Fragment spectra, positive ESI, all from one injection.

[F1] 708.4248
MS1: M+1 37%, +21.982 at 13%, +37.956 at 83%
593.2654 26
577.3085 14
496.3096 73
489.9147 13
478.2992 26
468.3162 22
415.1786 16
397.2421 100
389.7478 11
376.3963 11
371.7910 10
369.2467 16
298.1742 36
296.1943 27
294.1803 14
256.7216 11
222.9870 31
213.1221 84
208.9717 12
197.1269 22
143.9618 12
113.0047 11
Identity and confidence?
[M+H]+ of C34H57N7O9; probably CC(C)C(NC(=O)C(NC(=O)C1CCCN1C(=O)C(N)C(C)O)C(C)C)C(=O)NC(C(=O)N1CCCC1C(=O)N1CCCC1C(=O)O)C(C)C or a near isomer. Likely class: Polypeptides. This scan alone may not settle the call. Observed at 0.6 min. Collision energy 27.
Ranked candidates for C34H57N7O9 [M+H]+: CC(C)C(NC(=O)C(NC(=O)C1CCCN1C(=O)C(N)C(C)O)C(C)C)C(=O)NC(C(=O)N1CCCC1C(=O)N1CCCC1C(=O)O)C(C)C (0.75); not listed (0.25)
Peak formulas, by exact mass: 415.1786: C17H27N4O8+; 296.1943: C15H26N3O3+; 294.1803: C15H24N3O3+; 213.1221: C10H17N2O3+; 197.1269: C10H17N2O2+

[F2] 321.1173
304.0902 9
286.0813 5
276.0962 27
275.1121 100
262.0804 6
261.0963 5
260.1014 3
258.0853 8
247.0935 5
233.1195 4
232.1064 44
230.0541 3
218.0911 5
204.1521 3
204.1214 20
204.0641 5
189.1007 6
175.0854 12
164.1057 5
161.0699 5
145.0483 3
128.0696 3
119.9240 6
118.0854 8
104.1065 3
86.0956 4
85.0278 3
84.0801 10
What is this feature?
Losses from the precursor: CH2O2 to 275.1121. Low-mass fragments fit 118.0854 C5H12NO2+, 84.0801 C5H10N+. Candidate ion formulas, none certain: C14H17N4O5+ (86% of fragment height). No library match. The spectrum may be mixed. Observed at 0.7 min. Collision energy 27.

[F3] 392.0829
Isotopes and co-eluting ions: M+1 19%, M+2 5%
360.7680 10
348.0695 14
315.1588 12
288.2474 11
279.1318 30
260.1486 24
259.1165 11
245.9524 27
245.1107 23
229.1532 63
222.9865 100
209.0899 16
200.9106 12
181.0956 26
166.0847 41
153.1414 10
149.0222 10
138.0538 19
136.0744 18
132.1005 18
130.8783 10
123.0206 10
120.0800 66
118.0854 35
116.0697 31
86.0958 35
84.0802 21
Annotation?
Low-mass fragments fit 120.0800 C8H10N+, 118.0854 C5H12NO2+, 116.0697 C5H10NO2+, 86.0958 C5H12N+, 84.0802 C5H10N+. Often a marker: 120.0800 (phenylalanine immonium), 86.0958 (leucine or isoleucine immonium), 84.0802 (lysine or pipecolate immonium); isomers are possible. No formula scored well. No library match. Observed at 0.7 min. Collision energy 27.

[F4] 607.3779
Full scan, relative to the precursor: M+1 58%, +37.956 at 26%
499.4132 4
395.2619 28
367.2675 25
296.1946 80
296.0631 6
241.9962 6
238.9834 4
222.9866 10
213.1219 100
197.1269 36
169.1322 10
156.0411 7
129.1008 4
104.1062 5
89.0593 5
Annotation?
Tentatively CC(C)C(NC(=O)C1CCCN1)C(=O)NC(C(=O)NC(C(=O)N1CCCC1C(=O)N1CCCC1C(=O)O)C(C)C)C(C)C or a related isomer (C30H50N6O7, [M+H]+). Likely class: Polypeptides. Observed at 0.6 min. Collision energy 27.
Ranked candidates for C30H50N6O7 [M+H]+: CC(C)C(NC(=O)C1CCCN1)C(=O)NC(C(=O)NC(C(=O)N1CCCC1C(=O)N1CCCC1C(=O)O)C(C)C)C(C)C (0.63); CC(C)C(N)C(=O)N1CCCC1C(=O)NC(C(=O)NC(C(=O)N1CCCC1C(=O)N1CCCC1C(=O)O)C(C)C)C(C)C (in silico) (0.04); not listed (0.33)
Peak formulas, by exact mass: 296.1946: C15H26N3O3+; 213.1219: C10H17N2O3+; 197.1269: C10H17N2O2+; 169.1322: C9H17N2O+; 104.1062: C5H14NO+

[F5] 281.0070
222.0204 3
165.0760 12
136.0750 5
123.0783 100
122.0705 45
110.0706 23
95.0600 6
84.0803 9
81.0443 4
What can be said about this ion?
Low-mass fragments fit 95.0600 C5H7N2+. No formula scored well. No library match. The spectrum may be mixed. Observed at 0.7 min. Collision energy 27.

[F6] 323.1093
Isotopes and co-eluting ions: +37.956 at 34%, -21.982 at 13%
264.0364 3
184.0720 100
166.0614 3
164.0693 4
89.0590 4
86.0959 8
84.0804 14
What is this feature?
Low-mass fragments fit 86.0959 C5H12N+, 84.0804 C5H10N+. No formula scored well. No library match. Observed at 0.6 min. Collision energy 27.

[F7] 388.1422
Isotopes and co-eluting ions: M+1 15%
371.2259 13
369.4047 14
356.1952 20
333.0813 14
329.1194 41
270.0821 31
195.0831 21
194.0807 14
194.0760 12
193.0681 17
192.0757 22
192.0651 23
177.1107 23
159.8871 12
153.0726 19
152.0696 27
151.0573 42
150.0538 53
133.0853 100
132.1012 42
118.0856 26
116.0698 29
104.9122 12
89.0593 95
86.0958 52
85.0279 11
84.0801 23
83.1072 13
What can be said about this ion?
Low-mass fragments fit 118.0856 C5H12NO2+, 116.0698 C5H10NO2+, 89.0593 C4H9O2+, 86.0958 C5H12N+, 85.0279 C4H5O2+, 84.0801 C5H10N+. Often a marker: 89.0593 (polyethylene glycol unit), 86.0958 (leucine or isoleucine immonium), 84.0801 (lysine or pipecolate immonium); isomers are possible. Candidate ion formulas, none certain: C17H26NO7S+ (86% of fragment height). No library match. Observed at 0.8 min. Collision energy 27.

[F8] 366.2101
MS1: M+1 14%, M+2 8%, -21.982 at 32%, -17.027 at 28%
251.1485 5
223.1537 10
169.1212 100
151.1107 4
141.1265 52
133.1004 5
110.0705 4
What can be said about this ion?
No formula scored well. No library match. Observed at 0.7 min. Collision energy 27.

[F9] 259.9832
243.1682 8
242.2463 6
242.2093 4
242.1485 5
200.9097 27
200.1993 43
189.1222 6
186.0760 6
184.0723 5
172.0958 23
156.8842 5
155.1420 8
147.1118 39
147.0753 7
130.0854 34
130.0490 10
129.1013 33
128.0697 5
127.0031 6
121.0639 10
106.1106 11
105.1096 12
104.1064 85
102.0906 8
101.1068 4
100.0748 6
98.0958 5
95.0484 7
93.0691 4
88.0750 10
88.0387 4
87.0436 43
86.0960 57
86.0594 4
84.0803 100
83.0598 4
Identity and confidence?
No formula scored well. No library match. The spectrum may be mixed. Observed at 0.7 min. Collision energy 27.

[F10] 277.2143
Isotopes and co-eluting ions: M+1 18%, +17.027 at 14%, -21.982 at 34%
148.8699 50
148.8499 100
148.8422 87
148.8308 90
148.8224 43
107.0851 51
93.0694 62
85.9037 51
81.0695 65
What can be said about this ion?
Best ion formula, uncertain: C18H29O2+. This spectrum alone may not be enough to confirm it. Much of the strong signal is not assigned to this ion. Observed at 0.2 min. Collision energy 27.

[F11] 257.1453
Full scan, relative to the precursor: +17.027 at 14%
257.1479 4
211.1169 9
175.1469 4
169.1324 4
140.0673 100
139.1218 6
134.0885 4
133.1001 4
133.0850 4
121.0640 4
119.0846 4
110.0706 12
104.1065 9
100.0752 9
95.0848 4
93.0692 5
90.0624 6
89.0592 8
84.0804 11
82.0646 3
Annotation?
Low-mass fragments fit 104.1065 C5H14NO+, 89.0592 C4H9O2+, 84.0804 C5H10N+. No formula scored well. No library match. Observed at 0.7 min. Collision energy 27.

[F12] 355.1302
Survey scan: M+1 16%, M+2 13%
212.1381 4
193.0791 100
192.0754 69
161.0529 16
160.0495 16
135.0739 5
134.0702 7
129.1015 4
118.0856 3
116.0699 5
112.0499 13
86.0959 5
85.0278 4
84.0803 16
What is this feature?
Low-mass fragments fit 116.0699 C5H10NO2+, 86.0959 C5H12N+, 84.0803 C5H10N+. Often a marker: 84.0803 (lysine or pipecolate immonium); isomers are possible. No formula scored well. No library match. Observed at 0.6 min. Collision energy 27.

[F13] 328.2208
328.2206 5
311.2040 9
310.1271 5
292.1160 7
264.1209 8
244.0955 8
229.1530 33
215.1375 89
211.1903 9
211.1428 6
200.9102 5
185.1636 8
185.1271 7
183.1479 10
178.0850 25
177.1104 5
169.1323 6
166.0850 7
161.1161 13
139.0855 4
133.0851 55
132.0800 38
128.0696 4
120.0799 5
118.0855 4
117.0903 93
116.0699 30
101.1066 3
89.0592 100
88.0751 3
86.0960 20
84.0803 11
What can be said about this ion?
Low-mass fragments fit 120.0799 C8H10N+, 116.0699 C5H10NO2+, 89.0592 C4H9O2+, 86.0960 C5H12N+, 84.0803 C5H10N+. Often a marker: 89.0592 (polyethylene glycol unit), 86.0960 (leucine or isoleucine immonium); isomers are possible. No formula scored well. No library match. The spectrum may be mixed. Observed at 0.7 min. Collision energy 27.

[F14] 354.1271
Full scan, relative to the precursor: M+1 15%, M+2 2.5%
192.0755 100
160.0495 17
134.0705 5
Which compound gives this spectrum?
Candidate ion formulas, none certain: C15H20N3O7+ (100% of fragment height). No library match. Observed at 0.6 min. Collision energy 27.

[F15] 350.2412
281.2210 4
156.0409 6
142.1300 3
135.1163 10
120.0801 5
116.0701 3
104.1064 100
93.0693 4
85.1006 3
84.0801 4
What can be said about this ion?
Low-mass fragments fit 135.1163 C10H15+, 104.1064 C5H14NO+. Often a marker: 104.1064 (choline); isomers are possible. Candidate ion formulas, none certain: C19H32N3O3+ (82% of fragment height). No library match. The spectrum may be mixed. Observed at 0.7 min. Collision energy 27.

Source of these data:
Organism or sample type: Helicoverpa armigera
Acquired on: Thermo Fusion Tribrid Orbitrap
Treatment: artificial diet (control)
Method: positive mode
Material: whole larvae
Time: mid response (12-24 h)
Medium: artificial diet
This injection: sample source: Mid
Project: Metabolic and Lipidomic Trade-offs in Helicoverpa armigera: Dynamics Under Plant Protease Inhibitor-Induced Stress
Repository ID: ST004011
